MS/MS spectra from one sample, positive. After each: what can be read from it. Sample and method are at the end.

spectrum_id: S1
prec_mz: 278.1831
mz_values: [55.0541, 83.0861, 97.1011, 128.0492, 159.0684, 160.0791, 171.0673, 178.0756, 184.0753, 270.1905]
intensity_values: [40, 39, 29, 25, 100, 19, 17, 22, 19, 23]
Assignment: Fragments with one fitting formula: 97.1011 C7H13+, 83.0861 C6H11+, 55.0541 C4H7+. RT = 1149 s

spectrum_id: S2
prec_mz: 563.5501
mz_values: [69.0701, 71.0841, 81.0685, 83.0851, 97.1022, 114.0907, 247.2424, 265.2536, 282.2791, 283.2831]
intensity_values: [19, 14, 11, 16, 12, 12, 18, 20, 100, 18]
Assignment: Possibly a dimer of the ion at 282.2791. Fragments with one fitting formula: 83.0851 C6H11+, 69.0701 C5H9+. Tentative formulas, best first: C36H71N2O2+ (49% of fragment height). RT = 1164 s

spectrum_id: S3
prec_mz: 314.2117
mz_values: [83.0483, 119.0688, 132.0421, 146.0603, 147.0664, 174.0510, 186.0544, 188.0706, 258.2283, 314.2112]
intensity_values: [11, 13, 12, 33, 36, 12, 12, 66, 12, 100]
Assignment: Ion formula probably C20H28NO2+. RT = 1174 s

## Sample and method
Source: Pseudomonas aeruginosa
Acquired on: timsTOF Pro
Material: bacterial cell pellet
Strain: isolate MHH16563
Medium: LB medium
Time: grown to OD600 about 2
Method: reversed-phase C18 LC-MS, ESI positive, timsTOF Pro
Extract: methanol
Project: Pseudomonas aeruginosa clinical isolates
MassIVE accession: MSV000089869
